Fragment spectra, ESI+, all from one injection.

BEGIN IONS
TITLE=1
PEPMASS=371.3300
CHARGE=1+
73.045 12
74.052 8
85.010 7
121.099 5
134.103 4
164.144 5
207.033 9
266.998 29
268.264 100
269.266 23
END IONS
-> Tentative formulas, best first: C21H43N2O3+ (score 0.27, explains 32%). Elutes at 3.2 min.

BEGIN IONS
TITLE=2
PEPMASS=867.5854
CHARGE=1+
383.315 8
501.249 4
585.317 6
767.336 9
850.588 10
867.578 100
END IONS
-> Ion formula probably C43H88KO14+. Another ion of the same compound would help confirm this. Elutes at 3.5 min.

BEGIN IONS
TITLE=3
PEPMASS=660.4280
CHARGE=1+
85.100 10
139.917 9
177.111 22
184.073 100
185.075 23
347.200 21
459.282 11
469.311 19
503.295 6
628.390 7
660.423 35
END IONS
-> Likely formula C34H64NO10P ([M+H-H2O]+, ion C34H63NO9P+). Elutes at 3.9 min.
Assigned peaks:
- m/z 184.073 C5H15NO4P+
- m/z 660.423 precursor

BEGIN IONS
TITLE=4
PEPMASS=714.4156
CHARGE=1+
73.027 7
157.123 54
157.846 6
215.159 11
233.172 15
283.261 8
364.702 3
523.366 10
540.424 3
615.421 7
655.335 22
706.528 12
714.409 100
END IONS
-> Mass differences fit C3H9N to 655.335. Fragments with one fitting formula: 157.123 C9H17O2+, 73.027 C3H5O2+. Elutes at 3.9 min.

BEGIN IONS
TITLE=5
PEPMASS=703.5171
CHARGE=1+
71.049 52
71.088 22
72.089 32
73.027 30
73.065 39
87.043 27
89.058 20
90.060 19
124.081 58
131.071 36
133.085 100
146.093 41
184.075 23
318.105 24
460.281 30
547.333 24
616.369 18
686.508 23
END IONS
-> Fragments with one fitting formula: 131.071 C6H11O3+, 73.065 C4H9O+. Elutes at 4.5 min.

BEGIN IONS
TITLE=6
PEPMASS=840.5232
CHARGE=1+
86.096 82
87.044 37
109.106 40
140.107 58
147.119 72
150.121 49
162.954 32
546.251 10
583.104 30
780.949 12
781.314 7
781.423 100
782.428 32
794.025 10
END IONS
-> Fragments with one fitting formula: 140.107 C8H14NO+, 87.044 C4H7O2+, 86.096 C5H12N+. Elutes at 5.5 min.

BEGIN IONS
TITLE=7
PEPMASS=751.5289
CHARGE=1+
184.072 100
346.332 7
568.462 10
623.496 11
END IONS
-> Likely formula C38H72NO10P ([M+NH4]+, ion C38H76N2O10P+). Class: Glycerophospholipids. Elutes at 5.6 min.
Assigned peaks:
- m/z 184.072 C5H15NO4P+
- m/z 346.332 C20H44NO3+

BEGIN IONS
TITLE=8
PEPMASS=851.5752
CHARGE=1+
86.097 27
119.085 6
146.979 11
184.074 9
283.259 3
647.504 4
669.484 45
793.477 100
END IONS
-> Fragments with one fitting formula: 119.085 C9H11+, 86.097 C5H12N+. Elutes at 6.0 min.

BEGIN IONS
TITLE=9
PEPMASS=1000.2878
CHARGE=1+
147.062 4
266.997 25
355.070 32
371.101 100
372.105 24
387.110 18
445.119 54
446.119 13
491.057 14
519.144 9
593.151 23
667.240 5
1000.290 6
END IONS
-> Reads as siloxane background ion. This scan alone may not settle the call. Elutes at 6.6 min.

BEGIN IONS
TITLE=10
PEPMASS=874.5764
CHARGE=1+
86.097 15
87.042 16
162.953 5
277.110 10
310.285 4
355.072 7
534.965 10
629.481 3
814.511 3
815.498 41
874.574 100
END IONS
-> Mass differences fit C3H9N to 815.498. Fragments with one fitting formula: 86.097 C5H12N+. Elutes at 6.7 min.

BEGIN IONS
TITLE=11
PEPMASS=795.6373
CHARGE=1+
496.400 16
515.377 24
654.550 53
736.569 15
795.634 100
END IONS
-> Ion formula probably C44H89N2NaO6P+. Another ion of the same compound would help confirm this. Elutes at 6.9 min.

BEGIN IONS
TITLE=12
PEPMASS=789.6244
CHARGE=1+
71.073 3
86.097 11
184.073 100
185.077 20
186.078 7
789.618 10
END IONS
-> Probably PC 36:1, C44H86NO8P, as [M+H]+. The selected precursor is its M+1 isotope peak. Elutes at 7.0 min.

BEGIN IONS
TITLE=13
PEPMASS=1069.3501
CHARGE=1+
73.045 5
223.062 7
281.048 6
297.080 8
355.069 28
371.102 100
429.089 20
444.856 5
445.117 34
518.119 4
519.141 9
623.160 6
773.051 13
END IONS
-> Reads as siloxane background ion. Elutes at 7.1 min.

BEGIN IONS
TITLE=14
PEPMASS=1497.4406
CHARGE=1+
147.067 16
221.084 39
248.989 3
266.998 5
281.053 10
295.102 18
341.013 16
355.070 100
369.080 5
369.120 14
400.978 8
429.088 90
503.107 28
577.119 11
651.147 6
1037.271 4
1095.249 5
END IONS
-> Reads as siloxane background ion. Elutes at 7.8 min.

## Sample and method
MS platform: 6560 Q-TOF LC/MS
Study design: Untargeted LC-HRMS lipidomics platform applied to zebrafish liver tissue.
Run type: pooled QC
Project: Lipidomics of zebrafish liver tissues
